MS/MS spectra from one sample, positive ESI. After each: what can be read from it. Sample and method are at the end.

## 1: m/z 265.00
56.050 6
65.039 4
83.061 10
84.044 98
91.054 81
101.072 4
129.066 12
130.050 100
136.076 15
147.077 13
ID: Small ions: 56.050 C3H6N+. It comes off at 7.2 min.

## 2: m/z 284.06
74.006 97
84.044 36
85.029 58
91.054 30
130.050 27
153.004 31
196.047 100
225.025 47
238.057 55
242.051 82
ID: Small ions: 130.050 C5H8NO3+, 91.054 C7H7+, 85.029 C4H5O2+, 84.044 C4H6NO+. Commonly read as 91.054 (benzyl or tropylium), 84.044 (glutamate or glutamine fragment), though other structures fit. It comes off at 7.2 min.

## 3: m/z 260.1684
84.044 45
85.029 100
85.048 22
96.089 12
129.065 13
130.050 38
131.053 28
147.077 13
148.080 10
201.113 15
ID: Small ions: 85.029 C4H5O2+, 84.044 C4H6NO+. Commonly read as 84.044 (glutamate or glutamine fragment), though other structures fit. It comes off at 7.2 min.

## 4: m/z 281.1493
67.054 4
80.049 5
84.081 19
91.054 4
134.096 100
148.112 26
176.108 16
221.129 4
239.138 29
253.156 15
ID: Small ions: 148.112 C10H14N+, 134.096 C9H12N+, 84.081 C5H10N+. Commonly read as 84.081 (lysine or pipecolate immonium), though other structures fit. It comes off at 6.8 min.

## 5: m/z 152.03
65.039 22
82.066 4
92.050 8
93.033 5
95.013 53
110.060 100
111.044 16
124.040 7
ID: Small ions: 93.033 C6H5O+. It comes off at 7.4 min.

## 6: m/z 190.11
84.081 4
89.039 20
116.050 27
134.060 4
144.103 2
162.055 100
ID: Small ions: 116.050 C8H6N+. It comes off at 6.4 min.

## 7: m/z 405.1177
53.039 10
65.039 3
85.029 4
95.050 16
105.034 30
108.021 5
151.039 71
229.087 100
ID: Small ions: 95.050 C6H7O+, 53.039 C4H5+. It comes off at 7.1 min.

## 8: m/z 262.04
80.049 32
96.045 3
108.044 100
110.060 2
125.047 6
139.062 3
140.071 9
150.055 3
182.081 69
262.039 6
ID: Small ions: 140.071 C7H10NO2+. It comes off at 7.2 min.

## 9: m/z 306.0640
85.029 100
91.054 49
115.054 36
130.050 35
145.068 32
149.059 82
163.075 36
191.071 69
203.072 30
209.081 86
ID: Small ions: 130.050 C5H8NO3+, 115.054 C9H7+, 91.054 C7H7+, 85.029 C4H5O2+. Commonly read as 91.054 (benzyl or tropylium), though other structures fit. It comes off at 7.2 min.

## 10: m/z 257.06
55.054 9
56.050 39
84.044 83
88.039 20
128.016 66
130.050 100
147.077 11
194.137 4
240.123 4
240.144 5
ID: Small ions: 130.050 C5H8NO3+, 88.039 C3H6NO2+, 84.044 C4H6NO+, 56.050 C3H6N+, 55.054 C4H7+. Commonly read as 84.044 (glutamate or glutamine fragment), though other structures fit. It comes off at 7.0 min.

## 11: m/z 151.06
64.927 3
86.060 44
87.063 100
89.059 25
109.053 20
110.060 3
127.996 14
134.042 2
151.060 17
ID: Small ions: 89.059 C4H9O2+, 86.060 C4H8NO+. Commonly read as 89.059 (polyethylene glycol unit), though other structures fit. It comes off at 6.5 min.

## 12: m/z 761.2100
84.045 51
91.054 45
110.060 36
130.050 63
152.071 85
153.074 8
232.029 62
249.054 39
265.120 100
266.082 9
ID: Small ions: 130.050 C5H8NO3+, 110.060 C6H8NO+, 91.054 C7H7+, 84.045 C4H6NO+. Commonly read as 91.054 (benzyl or tropylium), 84.045 (glutamate or glutamine fragment), though other structures fit. It comes off at 7.3 min.

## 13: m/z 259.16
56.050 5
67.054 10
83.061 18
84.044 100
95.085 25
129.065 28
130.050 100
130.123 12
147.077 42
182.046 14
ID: Small ions: 84.044 C4H6NO+, 83.061 C4H7N2+, 56.050 C3H6N+. Commonly read as 84.044 (glutamate or glutamine fragment), though other structures fit. It comes off at 7.1 min.

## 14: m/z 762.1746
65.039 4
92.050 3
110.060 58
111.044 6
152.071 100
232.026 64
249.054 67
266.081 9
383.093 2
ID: Small ions: 111.044 C6H7O2+, 110.060 C6H8NO+. It comes off at 7.3 min.

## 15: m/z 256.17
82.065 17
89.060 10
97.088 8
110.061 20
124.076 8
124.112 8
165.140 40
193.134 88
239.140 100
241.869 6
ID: Small ions: 124.112 C8H14N+, 124.076 C7H10NO+, 82.065 C5H8N+. It comes off at 7.1 min.

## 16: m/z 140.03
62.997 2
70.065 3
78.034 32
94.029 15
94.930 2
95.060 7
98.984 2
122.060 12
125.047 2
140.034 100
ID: Not annotated. It comes off at 7.1 min.

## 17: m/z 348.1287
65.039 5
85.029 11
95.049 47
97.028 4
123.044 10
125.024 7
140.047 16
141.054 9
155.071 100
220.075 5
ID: Small ions: 155.071 C8H11O3+, 141.054 C7H9O3+, 125.024 C6H5O3+, 123.044 C7H7O2+, 95.049 C6H7O+, 85.029 C4H5O2+, 65.039 C5H5+. It comes off at 7.4 min.

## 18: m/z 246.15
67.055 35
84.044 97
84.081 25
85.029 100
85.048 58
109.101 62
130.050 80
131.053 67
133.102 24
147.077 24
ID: Small ions: 109.101 C8H13+, 85.029 C4H5O2+, 84.081 C5H10N+, 84.044 C4H6NO+, 67.055 C5H7+. Commonly read as 84.081 (lysine or pipecolate immonium), 84.044 (glutamate or glutamine fragment), though other structures fit. It comes off at 7.2 min.

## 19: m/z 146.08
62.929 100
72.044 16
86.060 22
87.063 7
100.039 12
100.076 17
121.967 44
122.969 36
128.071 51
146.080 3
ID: Small ions: 100.076 C5H10NO+, 100.039 C4H6NO2+, 86.060 C4H8NO+, 72.044 C3H6NO+. It comes off at 6.4 min.

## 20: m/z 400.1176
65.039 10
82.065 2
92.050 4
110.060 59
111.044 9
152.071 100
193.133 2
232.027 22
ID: Small ions: 111.044 C6H7O2+, 110.060 C6H8NO+, 65.039 C5H5+. It comes off at 7.3 min.

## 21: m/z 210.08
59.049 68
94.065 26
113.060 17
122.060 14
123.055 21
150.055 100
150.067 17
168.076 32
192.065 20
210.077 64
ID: Small ions: 94.065 C6H8N+, 59.049 C3H7O+. It comes off at 7.0 min.

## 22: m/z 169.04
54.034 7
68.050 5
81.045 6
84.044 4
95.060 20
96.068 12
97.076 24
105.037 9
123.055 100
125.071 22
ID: Small ions: 95.060 C5H7N2+. It comes off at 6.5 min.

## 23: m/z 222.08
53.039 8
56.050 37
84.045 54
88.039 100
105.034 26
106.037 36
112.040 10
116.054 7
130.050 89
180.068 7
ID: Small ions: 130.050 C5H8NO3+, 88.039 C3H6NO2+, 84.045 C4H6NO+, 56.050 C3H6N+, 53.039 C4H5+. Commonly read as 84.045 (glutamate or glutamine fragment), though other structures fit. It comes off at 7.2 min.

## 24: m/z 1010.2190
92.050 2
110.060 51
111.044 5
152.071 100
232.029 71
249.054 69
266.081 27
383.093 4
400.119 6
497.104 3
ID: Small ions: 111.044 C6H7O2+, 110.060 C6H8NO+. It comes off at 7.3 min.

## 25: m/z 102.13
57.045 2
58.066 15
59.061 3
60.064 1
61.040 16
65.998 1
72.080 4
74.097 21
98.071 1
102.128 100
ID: Small ions: 58.066 C3H8N+. It comes off at 6.9 min.

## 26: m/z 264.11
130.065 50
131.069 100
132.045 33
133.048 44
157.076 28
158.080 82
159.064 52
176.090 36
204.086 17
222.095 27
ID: Small ions: 157.076 C10H9N2+, 130.065 C9H8N+. Commonly read as 130.065 (indole methylene), though other structures fit. It comes off at 7.3 min.

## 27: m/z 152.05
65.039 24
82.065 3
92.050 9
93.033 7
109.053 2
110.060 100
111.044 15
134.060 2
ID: No confident match or formula. It comes off at 6.5 min.

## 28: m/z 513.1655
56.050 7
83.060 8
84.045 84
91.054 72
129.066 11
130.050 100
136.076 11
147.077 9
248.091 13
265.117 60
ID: Small ions: 136.076 C8H10NO+, 130.050 C5H8NO3+, 129.066 C5H9N2O2+, 91.054 C7H7+, 84.045 C4H6NO+, 83.060 C4H7N2+, 56.050 C3H6N+. Commonly read as 91.054 (benzyl or tropylium), 84.045 (glutamate or glutamine fragment), though other structures fit. It comes off at 7.2 min.

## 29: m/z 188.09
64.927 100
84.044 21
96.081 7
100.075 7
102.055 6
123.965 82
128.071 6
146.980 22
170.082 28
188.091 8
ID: Small ions: 102.055 C4H8NO2+, 100.075 C5H10NO+, 96.081 C6H10N+, 84.044 C4H6NO+. Commonly read as 84.044 (glutamate or glutamine fragment), though other structures fit. It comes off at 6.5 min.

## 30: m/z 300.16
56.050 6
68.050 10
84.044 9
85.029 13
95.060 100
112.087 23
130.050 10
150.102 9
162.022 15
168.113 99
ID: Small ions: 168.113 C8H14N3O+, 130.050 C5H8NO3+, 112.087 C5H10N3+, 95.060 C5H7N2+, 85.029 C4H5O2+, 84.044 C4H6NO+, 68.050 C4H6N+, 56.050 C3H6N+. It comes off at 7.3 min.

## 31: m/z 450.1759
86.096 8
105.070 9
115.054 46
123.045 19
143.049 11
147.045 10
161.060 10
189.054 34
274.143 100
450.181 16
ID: Small ions: 123.045 C7H7O2+, 115.054 C9H7+, 105.070 C8H9+, 86.096 C5H12N+. It comes off at 7.2 min.

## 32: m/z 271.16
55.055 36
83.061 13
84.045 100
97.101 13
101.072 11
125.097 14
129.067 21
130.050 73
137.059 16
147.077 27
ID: Small ions: 84.045 C4H6NO+, 83.061 C4H7N2+, 55.055 C4H7+. Commonly read as 84.045 (glutamate or glutamine fragment), though other structures fit. It comes off at 7.2 min.

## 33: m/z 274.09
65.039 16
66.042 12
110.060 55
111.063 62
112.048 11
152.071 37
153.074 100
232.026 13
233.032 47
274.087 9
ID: Small ions: 110.060 C6H8NO+, 65.039 C5H5+. It comes off at 7.3 min.

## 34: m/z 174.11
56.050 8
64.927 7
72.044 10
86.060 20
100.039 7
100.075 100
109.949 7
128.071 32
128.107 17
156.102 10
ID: Small ions: 128.071 C6H10NO2+, 100.075 C5H10NO+, 100.039 C4H6NO2+. It comes off at 6.5 min.

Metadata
Organism: Homo sapiens
Instrument: Q Exactive
Clinical group: resistant hypertension patients
Extract: chloroform/methanol/water (1:3:1)
Smoking: Smoker
Method: pHILIC, Q Exactive, positive mode MS/MS
Material: urine
Study: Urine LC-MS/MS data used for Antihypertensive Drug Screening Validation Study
